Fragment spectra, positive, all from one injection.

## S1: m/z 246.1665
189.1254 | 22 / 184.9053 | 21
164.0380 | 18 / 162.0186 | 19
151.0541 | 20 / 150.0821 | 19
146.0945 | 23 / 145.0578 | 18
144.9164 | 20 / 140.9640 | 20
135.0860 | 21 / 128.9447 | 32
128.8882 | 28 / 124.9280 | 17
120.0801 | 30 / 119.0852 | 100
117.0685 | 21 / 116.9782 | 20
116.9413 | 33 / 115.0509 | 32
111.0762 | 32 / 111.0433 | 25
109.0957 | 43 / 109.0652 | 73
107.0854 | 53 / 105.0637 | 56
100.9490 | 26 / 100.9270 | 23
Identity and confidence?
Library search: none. Formula: undetermined. Observed at 839 s.

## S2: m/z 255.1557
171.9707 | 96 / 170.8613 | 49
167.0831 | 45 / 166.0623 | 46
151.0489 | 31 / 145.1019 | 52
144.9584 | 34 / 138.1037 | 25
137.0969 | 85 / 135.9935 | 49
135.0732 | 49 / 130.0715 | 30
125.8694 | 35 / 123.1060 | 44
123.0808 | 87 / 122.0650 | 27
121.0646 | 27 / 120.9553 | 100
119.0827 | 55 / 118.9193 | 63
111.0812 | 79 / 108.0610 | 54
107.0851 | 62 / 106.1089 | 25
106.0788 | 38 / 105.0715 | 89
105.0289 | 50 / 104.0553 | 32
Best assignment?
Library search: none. Formula: undetermined. Observed at 841 s.

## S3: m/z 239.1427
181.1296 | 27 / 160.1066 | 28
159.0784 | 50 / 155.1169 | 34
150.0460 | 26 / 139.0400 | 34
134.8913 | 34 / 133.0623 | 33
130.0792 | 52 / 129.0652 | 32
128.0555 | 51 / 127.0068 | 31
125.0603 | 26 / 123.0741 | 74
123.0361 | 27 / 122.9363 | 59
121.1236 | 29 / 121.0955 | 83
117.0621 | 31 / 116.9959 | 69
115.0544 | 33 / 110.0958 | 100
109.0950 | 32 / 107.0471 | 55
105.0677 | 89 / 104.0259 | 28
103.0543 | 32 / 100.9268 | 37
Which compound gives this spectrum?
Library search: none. Formula: undetermined. By mass alone: 115.0544 C9H7+, 103.0543 C8H7+. Observed at 850 s.

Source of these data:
Listed for the study as a whole: rat, mouse
Mass spectrometer: 6530 QTOF/MS
Preparation in this study: Plasma samples from orally dosed animals analysed by LC-MS/MS on an Agilent 6530 QTOF.
Time: 4 h
Material: plasma
Study: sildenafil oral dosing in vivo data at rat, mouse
